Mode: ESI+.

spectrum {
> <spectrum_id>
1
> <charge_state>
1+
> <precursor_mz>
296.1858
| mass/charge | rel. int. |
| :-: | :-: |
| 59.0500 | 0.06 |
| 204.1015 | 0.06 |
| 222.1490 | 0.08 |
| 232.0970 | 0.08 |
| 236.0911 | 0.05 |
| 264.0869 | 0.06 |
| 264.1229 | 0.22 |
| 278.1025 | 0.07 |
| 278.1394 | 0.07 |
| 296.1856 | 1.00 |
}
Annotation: Best ion formula, uncertain: C16H26NO4+. The call may need more than this one scan. Observed at 245 s.

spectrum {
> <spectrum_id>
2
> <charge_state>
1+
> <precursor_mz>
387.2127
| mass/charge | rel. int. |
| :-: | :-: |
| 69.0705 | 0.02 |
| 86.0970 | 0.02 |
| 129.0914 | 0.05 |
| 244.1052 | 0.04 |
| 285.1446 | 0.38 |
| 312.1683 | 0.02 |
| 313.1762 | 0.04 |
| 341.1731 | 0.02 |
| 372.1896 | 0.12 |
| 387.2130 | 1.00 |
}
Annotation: Small ions: 129.0914 C7H13O2+, 69.0705 C5H9+. Formula candidates: C18H31N2O7+ 0.43. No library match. Observed at 224 s.

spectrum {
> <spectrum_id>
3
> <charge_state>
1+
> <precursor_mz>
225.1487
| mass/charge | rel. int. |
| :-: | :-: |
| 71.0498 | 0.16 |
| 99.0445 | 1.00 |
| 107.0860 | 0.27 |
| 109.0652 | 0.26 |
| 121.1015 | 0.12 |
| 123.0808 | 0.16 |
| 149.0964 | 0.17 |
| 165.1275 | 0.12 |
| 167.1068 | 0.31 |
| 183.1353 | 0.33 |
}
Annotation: C13H21O3+; most likely C13H20O3 as [M+H]+. No structure assigned. (p = 0.85). Observed at 223 s.
Peaks:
  71.0498 C4H7O+ loss of C9H14O2
  99.0445 C5H7O2+ loss of C8H14O
  107.0860 C8H11+ loss of C5H10O3
  109.0652 C7H9O+ loss of C6H12O2
  121.1015 C9H13+ loss of C4H8O3
  123.0808 C8H11O+ loss of C5H10O2
  149.0964 C10H13O+ loss of C3H8O2
  165.1275 C11H17O+ loss of C2H4O2
  167.1068 C10H15O2+ loss of C3H6O

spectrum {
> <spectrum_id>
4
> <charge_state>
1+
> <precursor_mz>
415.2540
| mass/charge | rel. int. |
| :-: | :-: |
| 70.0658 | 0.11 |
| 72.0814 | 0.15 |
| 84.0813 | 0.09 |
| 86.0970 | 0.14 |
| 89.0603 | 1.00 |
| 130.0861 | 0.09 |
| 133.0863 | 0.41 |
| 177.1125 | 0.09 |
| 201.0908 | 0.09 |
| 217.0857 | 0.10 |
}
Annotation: Small ions: 133.0863 C6H13O3+, 89.0603 C4H9O2+, 86.0970 C5H12N+, 84.0813 C5H10N+, 72.0814 C4H10N+, 70.0658 C4H8N+. No confident formula. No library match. Observed at 238 s.

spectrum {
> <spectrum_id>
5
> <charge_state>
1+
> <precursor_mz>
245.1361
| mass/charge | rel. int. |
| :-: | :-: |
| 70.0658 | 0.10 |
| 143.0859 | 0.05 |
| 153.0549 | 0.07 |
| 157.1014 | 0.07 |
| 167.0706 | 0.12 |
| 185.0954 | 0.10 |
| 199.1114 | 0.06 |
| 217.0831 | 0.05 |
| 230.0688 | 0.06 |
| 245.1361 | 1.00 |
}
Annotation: Small ions: 157.1014 C12H13+, 143.0859 C11H11+, 70.0658 C4H8N+. No confident formula. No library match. Observed at 232 s.

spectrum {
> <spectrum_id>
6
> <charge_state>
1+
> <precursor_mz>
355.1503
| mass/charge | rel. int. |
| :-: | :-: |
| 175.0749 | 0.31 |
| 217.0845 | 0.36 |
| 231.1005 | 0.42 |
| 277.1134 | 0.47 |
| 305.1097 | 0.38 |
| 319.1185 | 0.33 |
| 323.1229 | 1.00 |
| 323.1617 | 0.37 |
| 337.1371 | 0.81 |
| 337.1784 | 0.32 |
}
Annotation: Composition C16H23N2O7+; not identified further. This ion alone may not settle the call. Observed at 229 s.

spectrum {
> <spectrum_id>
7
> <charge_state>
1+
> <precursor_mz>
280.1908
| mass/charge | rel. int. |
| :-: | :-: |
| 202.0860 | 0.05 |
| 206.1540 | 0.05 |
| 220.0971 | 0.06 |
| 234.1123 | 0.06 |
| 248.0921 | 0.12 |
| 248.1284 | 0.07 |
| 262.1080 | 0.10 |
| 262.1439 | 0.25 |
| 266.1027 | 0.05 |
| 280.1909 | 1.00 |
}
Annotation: Best ion formula, uncertain: C16H26NO3+. Observed at 228 s.

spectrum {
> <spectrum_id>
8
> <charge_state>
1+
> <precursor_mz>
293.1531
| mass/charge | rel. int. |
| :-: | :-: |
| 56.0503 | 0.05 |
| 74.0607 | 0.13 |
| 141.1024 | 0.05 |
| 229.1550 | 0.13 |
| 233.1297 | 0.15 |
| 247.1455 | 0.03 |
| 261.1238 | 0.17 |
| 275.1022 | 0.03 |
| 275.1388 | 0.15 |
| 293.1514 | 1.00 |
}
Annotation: Small ions: 141.1024 C7H13N2O+, 74.0607 C3H8NO+. No confident formula. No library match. Observed at 216 s.

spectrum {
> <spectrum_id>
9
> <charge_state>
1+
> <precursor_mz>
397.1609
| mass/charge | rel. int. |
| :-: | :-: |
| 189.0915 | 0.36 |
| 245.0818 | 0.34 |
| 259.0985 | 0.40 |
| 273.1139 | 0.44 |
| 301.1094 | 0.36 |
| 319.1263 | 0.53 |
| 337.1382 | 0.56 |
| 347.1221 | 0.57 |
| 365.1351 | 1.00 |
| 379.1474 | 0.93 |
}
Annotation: Precursor loses CH4O to 365.1351. No confident formula. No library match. Observed at 244 s.

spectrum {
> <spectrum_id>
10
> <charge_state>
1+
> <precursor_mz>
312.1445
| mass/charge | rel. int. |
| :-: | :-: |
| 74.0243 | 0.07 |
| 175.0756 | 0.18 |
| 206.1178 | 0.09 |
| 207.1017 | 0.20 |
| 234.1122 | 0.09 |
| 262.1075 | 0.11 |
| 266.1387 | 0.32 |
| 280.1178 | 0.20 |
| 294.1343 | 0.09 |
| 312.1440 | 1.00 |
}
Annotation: C15H22NO6+; most likely C15H21NO6 as [M+H]+. No structure assigned. (p = 0.89). Observed at 218 s.
Peaks:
  74.0243 C2H4NO2+
  175.0756 C11H11O2+ loss of C4H11NO4
  206.1178 C12H16NO2+ loss of C3H6O4
  207.1017 C12H15O3+ loss of C3H7NO3
  262.1075 C14H16NO4+ loss of CH6O2
  266.1387 C14H20NO4+ loss of CH2O2
  294.1343 C15H20NO5+ loss of H2O
  312.1440 C15H22NO6+ precursor
Possible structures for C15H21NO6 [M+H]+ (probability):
  Domoic acid, CC(=CC=CC(C)C(=O)O)C1CNC(C(=O)O)C1CC(=O)O 0.21
  something else 0.79

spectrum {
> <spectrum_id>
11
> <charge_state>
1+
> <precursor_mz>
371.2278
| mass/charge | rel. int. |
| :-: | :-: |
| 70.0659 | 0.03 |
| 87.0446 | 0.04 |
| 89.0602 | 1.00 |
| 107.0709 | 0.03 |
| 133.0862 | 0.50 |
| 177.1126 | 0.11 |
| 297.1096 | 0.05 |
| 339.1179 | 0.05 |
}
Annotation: Likely Octaethylene glycol, OCCOCCOCCOCCOCCOCCOCCOCCO (C16H34O9, [M+H]+). Class: Organooxygen compounds. (p = 0.89). Observed at 222 s.
Peaks:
  89.0602 C4H9O2+ (*CCOCCO)
  133.0862 C6H13O3+ (*CCOCCOCCO)
  177.1126 C8H17O4+ (*CCOCCOCCOCCO)
Possible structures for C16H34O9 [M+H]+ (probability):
  Octaethylene glycol, OCCOCCOCCOCCOCCOCCOCCOCCO 0.89
  something else 0.11

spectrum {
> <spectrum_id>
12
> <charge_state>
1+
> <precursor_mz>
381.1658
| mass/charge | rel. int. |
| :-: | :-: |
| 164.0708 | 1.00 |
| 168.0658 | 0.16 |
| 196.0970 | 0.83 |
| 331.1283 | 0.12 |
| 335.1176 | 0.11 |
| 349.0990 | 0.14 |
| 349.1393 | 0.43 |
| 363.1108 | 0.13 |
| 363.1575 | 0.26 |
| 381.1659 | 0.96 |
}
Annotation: C18H25N2O7+; most likely C18H24N2O7 as [M+H]+. No structure assigned. (p = 0.70). Observed at 226 s.
Peaks:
  164.0708 C9H10NO2+
  168.0658 C8H10NO3+
  196.0970 C10H14NO3+ loss of C8H11NO4
  381.1659 C18H25N2O7+ precursor

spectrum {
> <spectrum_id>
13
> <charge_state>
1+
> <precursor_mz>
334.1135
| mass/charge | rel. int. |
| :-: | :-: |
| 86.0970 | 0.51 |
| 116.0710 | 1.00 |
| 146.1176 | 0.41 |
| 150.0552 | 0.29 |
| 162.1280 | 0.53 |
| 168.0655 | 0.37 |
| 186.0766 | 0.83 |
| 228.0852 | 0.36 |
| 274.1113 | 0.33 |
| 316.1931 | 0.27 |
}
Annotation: C13H20NO9+; most likely C13H19NO9 as [M+H]+. No structure assigned. A better scan would help confirm this. (p = 0.79). Observed at 220 s.
Peaks:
  86.0970 C5H12N+
  116.0710 C5H10NO2+
  146.1176 C7H16NO2+ loss of C6H4O7
  150.0552 C8H8NO2+ loss of C5H12O7
  168.0655 C8H10NO3+ loss of C5H10O6
  186.0766 C8H12NO4+ loss of C5H8O5

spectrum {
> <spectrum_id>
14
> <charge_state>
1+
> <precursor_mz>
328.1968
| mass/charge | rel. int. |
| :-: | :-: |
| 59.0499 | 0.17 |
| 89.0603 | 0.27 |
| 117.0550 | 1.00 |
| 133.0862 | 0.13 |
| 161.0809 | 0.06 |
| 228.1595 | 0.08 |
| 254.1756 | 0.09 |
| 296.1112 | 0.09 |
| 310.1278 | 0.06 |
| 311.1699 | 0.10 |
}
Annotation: [M+NH4]+ of C13H26O8; best candidate, uncertain: COC(=O)COCCOCCOCCOCCOCCO. (p = 0.69). Observed at 232 s.
Peaks:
  59.0499 C3H7O+
  89.0603 C4H9O2+
  117.0550 C5H9O3+
  133.0862 C6H13O3+ loss of C7H17NO5
  161.0809 C7H13O4+ loss of C6H17NO4
  228.1595 C12H22NO3+ loss of CH8O5
Possible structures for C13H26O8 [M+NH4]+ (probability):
  COC(=O)COCCOCCOCCOCCOCCO 0.69
  something else 0.31

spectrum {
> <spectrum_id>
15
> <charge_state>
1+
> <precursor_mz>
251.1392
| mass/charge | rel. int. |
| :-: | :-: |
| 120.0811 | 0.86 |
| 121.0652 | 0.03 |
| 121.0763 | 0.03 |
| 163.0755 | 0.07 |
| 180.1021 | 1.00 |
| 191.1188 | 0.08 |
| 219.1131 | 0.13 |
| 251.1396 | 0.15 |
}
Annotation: [M+H]+ of C13H18N2O3; a weak lead is COC(=O)C(Cc1ccccc1)NC(=O)C(C)N or something close to it. Class: Carboxylic acids and derivatives. (p = 0.64). Observed at 237 s.
Peaks:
  120.0811 C8H10N+ loss of C5H9NO3
  163.0755 C10H11O2+ loss of C3H8N2O
  180.1021 C10H14NO2+ loss of C3H5NO
  191.1188 C11H15N2O+ loss of C2H4O2
  219.1131 C12H15N2O2+ loss of CH4O
  251.1396 C13H19N2O3+ precursor
Possible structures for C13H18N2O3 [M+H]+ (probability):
  COC(=O)C(Cc1ccccc1)NC(=O)C(C)N 0.64
  something else 0.36

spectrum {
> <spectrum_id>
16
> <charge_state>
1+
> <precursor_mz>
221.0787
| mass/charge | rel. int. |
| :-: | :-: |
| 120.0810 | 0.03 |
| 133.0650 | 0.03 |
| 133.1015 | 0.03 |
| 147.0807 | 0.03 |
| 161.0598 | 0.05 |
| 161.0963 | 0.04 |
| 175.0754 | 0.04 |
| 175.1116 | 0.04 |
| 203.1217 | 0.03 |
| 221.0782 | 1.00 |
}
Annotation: No confident formula. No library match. Observed at 214 s.

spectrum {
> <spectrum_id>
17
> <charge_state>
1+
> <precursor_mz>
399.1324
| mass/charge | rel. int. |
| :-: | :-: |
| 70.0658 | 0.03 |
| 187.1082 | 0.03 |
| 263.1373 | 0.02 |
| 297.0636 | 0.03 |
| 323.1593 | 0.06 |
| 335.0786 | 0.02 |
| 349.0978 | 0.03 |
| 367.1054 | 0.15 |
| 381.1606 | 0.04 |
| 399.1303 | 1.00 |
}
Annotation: Small ions: 70.0658 C4H8N+. No confident formula. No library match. Observed at 223 s.

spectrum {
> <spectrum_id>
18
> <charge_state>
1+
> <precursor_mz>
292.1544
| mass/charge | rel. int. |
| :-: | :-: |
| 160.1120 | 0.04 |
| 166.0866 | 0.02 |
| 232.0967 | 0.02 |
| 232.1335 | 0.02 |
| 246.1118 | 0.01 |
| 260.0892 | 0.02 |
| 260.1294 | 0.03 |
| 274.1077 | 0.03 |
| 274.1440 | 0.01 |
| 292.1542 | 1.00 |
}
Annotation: Best ion formula, uncertain: C16H22NO4+. (p = 0.60). Observed at 231 s.
Peaks:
  160.1120 C11H14N+ loss of C5H8O4
  166.0866 C9H12NO2+ loss of C7H10O2
  232.0967 C13H14NO3+ loss of C3H8O
  232.1335 C14H18NO2+ loss of C2H4O2
  260.1294 C15H18NO3+ loss of CH4O
  274.1440 C16H20NO3+ loss of H2O
  292.1542 C16H22NO4+ precursor

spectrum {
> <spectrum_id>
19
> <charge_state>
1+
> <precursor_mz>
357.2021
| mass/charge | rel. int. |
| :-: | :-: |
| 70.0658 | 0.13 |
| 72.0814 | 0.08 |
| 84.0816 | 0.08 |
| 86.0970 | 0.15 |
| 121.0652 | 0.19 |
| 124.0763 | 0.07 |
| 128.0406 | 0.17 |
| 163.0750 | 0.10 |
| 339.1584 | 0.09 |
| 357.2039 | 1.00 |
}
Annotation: Small ions: 124.0763 C7H10NO+, 121.0652 C8H9O+, 86.0970 C5H12N+, 72.0814 C4H10N+, 70.0658 C4H8N+. No confident formula. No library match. Observed at 217 s.

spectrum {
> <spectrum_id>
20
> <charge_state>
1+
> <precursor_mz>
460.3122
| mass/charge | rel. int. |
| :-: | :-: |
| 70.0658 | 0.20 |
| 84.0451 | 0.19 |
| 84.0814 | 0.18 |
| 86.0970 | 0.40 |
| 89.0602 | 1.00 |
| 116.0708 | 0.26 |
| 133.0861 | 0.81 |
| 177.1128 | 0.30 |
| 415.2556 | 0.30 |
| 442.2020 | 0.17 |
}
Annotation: Best ion formula, uncertain: C20H46NO10+. The call may need more than this one scan. (p = 0.62). Observed at 237 s.
Peaks:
  89.0602 C4H9O2+
  133.0861 C6H13O3+
  177.1128 C8H17O4+
  415.2556 C18H39O10+ loss of C2H7N

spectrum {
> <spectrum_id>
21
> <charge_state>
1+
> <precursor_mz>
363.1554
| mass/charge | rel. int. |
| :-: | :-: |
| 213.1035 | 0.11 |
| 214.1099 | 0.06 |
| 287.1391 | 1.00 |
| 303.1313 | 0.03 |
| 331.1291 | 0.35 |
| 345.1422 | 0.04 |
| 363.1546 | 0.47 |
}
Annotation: C18H23N2O6+; most likely C18H22N2O6 as [M+H]+. No structure assigned. (p = 0.90). Observed at 238 s.
Peaks:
  213.1035 C13H13N2O+ loss of C5H10O5
  287.1391 C16H19N2O3+ loss of C2H4O3
  331.1291 C17H19N2O5+ loss of CH4O
  363.1546 C18H23N2O6+ precursor

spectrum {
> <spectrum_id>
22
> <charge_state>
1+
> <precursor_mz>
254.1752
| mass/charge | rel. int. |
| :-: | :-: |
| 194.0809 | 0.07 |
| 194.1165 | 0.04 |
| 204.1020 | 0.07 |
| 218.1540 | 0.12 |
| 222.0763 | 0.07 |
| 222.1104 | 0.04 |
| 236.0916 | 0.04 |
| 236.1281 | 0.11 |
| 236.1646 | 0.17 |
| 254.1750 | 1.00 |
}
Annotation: Best ion formula, uncertain: C14H24NO3+. This ion alone may not settle the call. Observed at 222 s.

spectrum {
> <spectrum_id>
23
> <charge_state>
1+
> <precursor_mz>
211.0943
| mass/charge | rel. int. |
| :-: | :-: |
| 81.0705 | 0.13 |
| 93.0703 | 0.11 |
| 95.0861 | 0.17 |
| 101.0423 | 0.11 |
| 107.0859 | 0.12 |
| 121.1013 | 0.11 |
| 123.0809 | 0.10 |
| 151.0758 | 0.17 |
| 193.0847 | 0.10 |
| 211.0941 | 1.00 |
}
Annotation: Best ion formula, uncertain: C9H16NaO4+. (p = 0.58). Observed at 217 s.
Peaks:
  81.0705 C6H9+ loss of C3H7NaO4
  93.0703 C7H9+ loss of C2H7NaO4
  95.0861 C7H11+ loss of C2H5NaO4
  107.0859 C8H11+ loss of CH5NaO4
  123.0809 C8H11O+ loss of CH5NaO3
  151.0758 C9H11O2+ loss of H5NaO2
  193.0847 C9H14NaO3+ loss of H2O
  211.0941 C9H16NaO4+ precursor

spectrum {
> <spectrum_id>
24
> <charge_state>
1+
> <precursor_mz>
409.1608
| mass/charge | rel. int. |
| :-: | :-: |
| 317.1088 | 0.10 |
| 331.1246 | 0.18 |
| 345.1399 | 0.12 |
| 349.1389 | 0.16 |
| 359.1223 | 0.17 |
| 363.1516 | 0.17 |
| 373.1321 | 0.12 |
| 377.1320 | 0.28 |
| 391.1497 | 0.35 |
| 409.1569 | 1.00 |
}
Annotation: No confident formula. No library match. Observed at 228 s.

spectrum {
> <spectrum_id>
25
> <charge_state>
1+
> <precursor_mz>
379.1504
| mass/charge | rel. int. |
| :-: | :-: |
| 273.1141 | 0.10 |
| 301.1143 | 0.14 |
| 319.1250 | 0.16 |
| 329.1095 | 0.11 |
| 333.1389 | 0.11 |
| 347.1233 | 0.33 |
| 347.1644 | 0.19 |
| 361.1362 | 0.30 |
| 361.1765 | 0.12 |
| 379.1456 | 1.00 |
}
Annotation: No confident formula. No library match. Observed at 244 s.

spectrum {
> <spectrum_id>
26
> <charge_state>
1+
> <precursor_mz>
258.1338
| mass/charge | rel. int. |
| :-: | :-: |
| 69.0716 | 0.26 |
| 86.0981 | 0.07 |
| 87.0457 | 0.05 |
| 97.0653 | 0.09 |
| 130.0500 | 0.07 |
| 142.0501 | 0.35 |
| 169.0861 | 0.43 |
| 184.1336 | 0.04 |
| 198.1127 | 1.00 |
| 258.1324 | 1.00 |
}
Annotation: Precursor loses C2H4O2 to 198.1127. Formula candidates: C12H20NO5+ 0.86. Under C12H20NO5+: fragments: 198.1127 C10H16NO3+, 184.1336 C10H18NO2+, 169.0861 C9H13O3+, 97.0653 C6H9O+. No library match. Observed at 231 s.

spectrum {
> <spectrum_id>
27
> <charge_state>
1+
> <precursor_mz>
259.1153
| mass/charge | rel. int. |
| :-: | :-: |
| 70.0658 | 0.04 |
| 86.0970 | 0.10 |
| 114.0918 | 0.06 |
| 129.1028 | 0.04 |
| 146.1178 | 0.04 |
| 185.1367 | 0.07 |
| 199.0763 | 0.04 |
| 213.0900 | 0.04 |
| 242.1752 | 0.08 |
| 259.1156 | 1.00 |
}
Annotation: Small ions: 129.1028 C6H13N2O+, 114.0918 C6H12NO+, 86.0970 C5H12N+, 70.0658 C4H8N+. No confident formula. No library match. Observed at 217 s.

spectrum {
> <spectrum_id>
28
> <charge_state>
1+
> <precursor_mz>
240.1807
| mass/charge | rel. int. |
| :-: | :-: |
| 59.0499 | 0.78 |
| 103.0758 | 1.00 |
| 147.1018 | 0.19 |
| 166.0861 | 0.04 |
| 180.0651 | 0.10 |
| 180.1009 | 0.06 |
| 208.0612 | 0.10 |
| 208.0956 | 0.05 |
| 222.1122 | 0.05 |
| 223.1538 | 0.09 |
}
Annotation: Likely Tetraglyme, COCCOCCOCCOCCOC (C10H22O5, [M+NH4]+). Class: Organooxygen compounds. (p = 0.90). Observed at 232 s.
Peaks:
  59.0499 C3H7O+ loss of C7H19NO4
  103.0758 C5H11O2+ (*CCOCCOC)
  147.1018 C7H15O3+ (*CCOCCOCCOC)
  223.1538 C10H23O5+ loss of NH3
Possible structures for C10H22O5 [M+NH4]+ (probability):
  Tetraglyme, COCCOCCOCCOCCOC 0.90
  something else 0.10

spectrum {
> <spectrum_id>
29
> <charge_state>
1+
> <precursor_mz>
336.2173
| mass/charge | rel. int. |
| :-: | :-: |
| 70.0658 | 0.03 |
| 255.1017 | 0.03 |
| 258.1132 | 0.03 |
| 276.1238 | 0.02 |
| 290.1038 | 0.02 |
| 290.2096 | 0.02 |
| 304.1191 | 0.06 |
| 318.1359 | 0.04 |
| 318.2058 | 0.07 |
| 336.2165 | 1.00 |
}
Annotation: Best ion formula, uncertain: C19H30NO4+. Observed at 243 s.

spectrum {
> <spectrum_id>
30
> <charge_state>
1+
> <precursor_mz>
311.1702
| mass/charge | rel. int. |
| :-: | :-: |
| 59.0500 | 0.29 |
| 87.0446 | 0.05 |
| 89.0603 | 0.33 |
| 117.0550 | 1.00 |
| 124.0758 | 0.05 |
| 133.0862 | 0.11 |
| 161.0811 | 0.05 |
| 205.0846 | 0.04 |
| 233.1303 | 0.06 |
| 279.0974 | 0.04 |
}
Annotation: [M+H]+ of C13H26O8; best candidate, uncertain: COC(=O)COCCOCCOCCOCCOCCO. Class: Carboxylic acids and derivatives. (p = 0.59). Observed at 232 s.
Peaks:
  59.0500 C3H7O+
  87.0446 C4H7O2+
  89.0603 C4H9O2+
  117.0550 C5H9O3+ loss of C8H18O5
  133.0862 C6H13O3+ loss of C7H14O5
  161.0811 C7H13O4+ loss of C6H14O4
Possible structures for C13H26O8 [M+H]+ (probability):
  COC(=O)COCCOCCOCCOCCOCCO 0.59
  something else 0.41

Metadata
Source given for the study: dissolved organic matter
Instrument: Q Exactive Plus
Preparation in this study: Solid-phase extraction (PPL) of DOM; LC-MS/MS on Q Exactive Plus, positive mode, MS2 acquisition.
Study design: An interlaboratory study of dissolved organic matter (DOM) analysed by LC-MS/MS. Sample types appear to include a DOM extract (A), dilutions or mixtures with M (A5M, A15M, A45M), M alone, and a solid-phase extraction blank. Triplicate injections per sample.
Material: dissolved organic matter, PPL extract
Dataset: NIOZ data for DOM interlaboratory study
Keywords: NIOZ DOM interlaboratory study data
Accession: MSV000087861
